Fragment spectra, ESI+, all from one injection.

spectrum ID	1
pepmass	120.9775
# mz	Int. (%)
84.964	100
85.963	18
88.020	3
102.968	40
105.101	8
Reads as inorganic or metal-containing ion. RT 135 s.

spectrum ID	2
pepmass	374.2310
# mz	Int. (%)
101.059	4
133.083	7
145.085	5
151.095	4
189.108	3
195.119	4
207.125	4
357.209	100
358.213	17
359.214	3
Formula candidates: C22H32NO4+, score 0.32. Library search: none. RT 132 s.

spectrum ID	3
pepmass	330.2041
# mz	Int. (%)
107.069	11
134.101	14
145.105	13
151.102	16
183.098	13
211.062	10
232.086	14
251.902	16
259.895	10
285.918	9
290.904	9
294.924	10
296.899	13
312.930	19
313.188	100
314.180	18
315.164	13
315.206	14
Tentative composition C20H28NO3+. This scan alone may not settle the call. Some main peaks are unassigned, so the spectrum may be mixed. RT 115 s.

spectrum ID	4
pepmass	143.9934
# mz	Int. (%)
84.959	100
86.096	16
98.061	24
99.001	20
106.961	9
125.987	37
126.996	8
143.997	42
Reads as inorganic or metal-containing ion. RT 118 s.

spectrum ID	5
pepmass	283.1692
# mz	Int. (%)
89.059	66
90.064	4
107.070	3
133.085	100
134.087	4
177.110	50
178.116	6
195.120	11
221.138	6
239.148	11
Low-mass fragments fit 89.059 C4H9O2+. Formula candidates: C12H28O5P+, score 0.41. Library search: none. RT 125 s.

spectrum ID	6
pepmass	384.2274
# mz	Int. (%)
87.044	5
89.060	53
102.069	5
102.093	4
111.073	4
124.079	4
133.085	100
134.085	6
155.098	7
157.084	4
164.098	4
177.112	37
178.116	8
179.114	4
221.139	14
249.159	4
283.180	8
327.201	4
Low-mass fragments fit 89.060 C4H9O2+, 87.044 C4H7O2+. No formula scored well. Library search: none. RT 192 s.

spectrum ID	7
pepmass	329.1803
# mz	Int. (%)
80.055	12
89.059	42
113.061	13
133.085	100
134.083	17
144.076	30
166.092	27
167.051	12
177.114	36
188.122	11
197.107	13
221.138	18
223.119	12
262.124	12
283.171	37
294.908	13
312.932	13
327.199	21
Low-mass fragments fit 89.059 C4H9O2+. No formula scored well. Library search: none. RT 181 s.

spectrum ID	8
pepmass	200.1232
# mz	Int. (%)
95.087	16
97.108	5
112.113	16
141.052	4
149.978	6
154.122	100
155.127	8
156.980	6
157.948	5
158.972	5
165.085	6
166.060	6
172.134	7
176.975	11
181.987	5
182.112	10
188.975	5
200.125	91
Losses from the precursor: H2O to 182.112. Low-mass fragments fit 112.113 C7H14N+, 95.087 C7H11+. No formula scored well. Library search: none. RT 125 s.

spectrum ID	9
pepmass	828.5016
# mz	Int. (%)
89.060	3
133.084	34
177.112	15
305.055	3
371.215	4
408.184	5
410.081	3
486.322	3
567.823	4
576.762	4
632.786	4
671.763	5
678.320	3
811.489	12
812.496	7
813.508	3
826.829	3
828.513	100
Low-mass fragments fit 89.060 C4H9O2+. No formula scored well. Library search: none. RT 196 s.

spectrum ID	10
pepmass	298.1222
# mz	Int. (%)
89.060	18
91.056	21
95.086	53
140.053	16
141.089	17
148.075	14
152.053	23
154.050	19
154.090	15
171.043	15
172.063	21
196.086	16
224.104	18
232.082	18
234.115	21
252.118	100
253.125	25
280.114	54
Losses from the precursor: CH2O2 to 252.118. Formula candidates: C13H20N3O3S+, score 0.65. If right, neutral C13H19N3O3S, [M+H]+. Assuming C13H20N3O3S+: fragment formulas: 280.114 C13H18N3O2S+, 252.118 C12H18N3OS+, 224.104 C10H14N3O3+, 196.086 C12H10N3+, 171.043 C11H7O2+, 154.050 C7H8NO3+, 152.053 C8H10NS+, 148.075 C9H10NO+, 140.053 C7H10NS+, 95.086 C7H11+, 91.056 C4H11S+. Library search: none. RT 197 s.

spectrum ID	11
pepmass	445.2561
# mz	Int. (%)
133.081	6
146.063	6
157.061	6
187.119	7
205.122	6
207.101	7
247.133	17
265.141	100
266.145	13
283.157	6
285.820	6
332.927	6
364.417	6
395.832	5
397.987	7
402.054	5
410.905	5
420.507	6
Tentative composition C24H38NaO6+. RT 151 s.
Annotated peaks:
  157.061 = C9H10NaO+
  283.157 = C15H23O5+ loss of C9H15NaO

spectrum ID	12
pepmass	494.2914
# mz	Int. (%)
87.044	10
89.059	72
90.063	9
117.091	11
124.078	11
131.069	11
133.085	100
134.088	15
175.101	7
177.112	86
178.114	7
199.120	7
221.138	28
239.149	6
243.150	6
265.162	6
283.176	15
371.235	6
Low-mass fragments fit 89.059 C4H9O2+, 87.044 C4H7O2+. No formula scored well. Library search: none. RT 207 s.

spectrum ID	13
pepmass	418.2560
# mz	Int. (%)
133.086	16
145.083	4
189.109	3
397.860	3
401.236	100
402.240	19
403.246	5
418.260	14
Formula candidates: C24H36NO5+, score 0.09. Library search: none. RT 141 s.

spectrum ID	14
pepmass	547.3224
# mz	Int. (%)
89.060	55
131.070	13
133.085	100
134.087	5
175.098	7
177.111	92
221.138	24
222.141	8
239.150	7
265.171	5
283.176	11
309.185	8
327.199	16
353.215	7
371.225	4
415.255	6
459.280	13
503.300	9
Low-mass fragments fit 89.060 C4H9O2+. Formula candidates: C26H47N2O10+, score 0.09. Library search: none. RT 171 s.

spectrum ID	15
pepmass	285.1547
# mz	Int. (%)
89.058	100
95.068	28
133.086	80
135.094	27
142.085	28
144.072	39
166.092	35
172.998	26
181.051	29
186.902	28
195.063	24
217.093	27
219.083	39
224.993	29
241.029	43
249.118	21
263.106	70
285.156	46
Losses from the precursor: C5H8 to 217.093. Low-mass fragments fit 89.058 C4H9O2+. No formula scored well. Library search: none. RT 172 s.

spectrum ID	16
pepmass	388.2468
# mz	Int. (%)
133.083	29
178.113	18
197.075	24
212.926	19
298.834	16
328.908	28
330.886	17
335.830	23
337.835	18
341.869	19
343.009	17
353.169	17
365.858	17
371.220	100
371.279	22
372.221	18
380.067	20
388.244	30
Losses from the precursor: NH3 to 371.220. Formula candidates: C18H34N3O6+, score 0.14. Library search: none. RT 150 s.

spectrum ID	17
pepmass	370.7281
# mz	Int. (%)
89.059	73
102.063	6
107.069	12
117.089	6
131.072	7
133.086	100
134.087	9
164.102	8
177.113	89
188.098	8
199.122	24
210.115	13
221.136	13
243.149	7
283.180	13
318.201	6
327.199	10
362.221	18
Low-mass fragments fit 107.069 C4H11O3+, 89.059 C4H9O2+. No formula scored well. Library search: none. RT 189 s.

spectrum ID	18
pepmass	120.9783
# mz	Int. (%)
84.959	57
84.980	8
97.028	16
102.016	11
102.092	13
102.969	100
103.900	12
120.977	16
Reads as inorganic or metal-containing ion. RT 159 s.

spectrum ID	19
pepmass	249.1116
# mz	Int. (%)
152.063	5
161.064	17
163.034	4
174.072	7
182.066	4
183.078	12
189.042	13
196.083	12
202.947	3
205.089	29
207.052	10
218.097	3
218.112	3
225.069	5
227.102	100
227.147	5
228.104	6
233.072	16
Probably not a sample metabolite as such: calcium adduct ion, CaC9H20N3ONa+. RT 160 s.

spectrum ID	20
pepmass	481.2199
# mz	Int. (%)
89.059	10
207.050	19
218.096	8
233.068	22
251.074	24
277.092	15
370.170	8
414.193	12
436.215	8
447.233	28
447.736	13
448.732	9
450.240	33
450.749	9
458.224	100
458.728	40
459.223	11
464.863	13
Losses from the precursor: H2S to 447.233. Low-mass fragments fit 89.059 C4H9O2+. No formula scored well. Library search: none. RT 199 s.

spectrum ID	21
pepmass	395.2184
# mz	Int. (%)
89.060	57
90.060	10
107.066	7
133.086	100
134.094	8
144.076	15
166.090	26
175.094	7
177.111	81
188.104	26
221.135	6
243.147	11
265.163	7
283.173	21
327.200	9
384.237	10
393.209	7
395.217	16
Tentatively Quisinostat, Cn1cc(CNCC2CCN(c3ncc(C(=O)NO)cn3)CC2)c2ccccc21 (C21H26N6O2, [M+H]+). This scan alone may not settle the call. RT 192 s.
Annotated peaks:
  134.094 = C4H12N3O2+
  144.076 = C5H10N3O2+
  221.135 = C17H17+ loss of C4H10N6O2
  243.147 = C15H19N2O+ loss of C6H8N4O
  395.217 = precursor
Chance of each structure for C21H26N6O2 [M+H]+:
  Quisinostat, Cn1cc(CNCC2CCN(c3ncc(C(=O)NO)cn3)CC2)c2ccccc21, p=0.52
  none of these, p=0.48

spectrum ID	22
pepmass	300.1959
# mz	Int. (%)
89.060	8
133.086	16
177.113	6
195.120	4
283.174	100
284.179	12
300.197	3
Tentative composition C19H26NO2+. Some main peaks are unassigned, so the spectrum may be mixed. RT 122 s.

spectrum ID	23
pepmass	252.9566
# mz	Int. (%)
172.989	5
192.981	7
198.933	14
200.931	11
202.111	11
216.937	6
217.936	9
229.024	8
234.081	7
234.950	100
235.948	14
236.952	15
Reads as inorganic or metal-containing ion. RT 152 s.

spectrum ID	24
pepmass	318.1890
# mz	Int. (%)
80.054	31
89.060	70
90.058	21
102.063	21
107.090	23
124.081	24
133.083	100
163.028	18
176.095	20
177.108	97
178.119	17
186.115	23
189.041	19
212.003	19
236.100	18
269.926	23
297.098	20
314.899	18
Low-mass fragments fit 89.060 C4H9O2+. No formula scored well. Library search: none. RT 182 s.

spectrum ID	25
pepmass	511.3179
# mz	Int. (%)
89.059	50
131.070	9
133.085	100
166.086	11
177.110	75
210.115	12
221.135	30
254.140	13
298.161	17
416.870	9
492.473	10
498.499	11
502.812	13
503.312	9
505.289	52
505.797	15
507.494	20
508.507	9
Tentative composition C24H47O11+. This scan alone may not settle the call. RT 207 s.
Annotated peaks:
  89.059 = C4H9O2+
  131.070 = C6H11O3+
  133.085 = C6H13O3+
  177.110 = C8H17O4+
  221.135 = C17H17+
Chance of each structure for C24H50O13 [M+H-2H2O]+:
  dodecaethylene glycol, OCCOCCOCCOCCOCCOCCOCCOCCOCCOCCOCCOCCO, p=0.27
  none of these, p=0.73

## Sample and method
Species: Homo sapiens
MS platform: maXis
Preparation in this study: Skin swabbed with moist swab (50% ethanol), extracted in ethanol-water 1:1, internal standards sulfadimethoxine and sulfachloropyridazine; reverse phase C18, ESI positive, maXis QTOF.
Material: facial skin swab
Extract: ethanol-water 1:1
Clinical group: healthy
Method: C18 reverse phase, ESI positive, maXis
Title: Shiseido skin samples
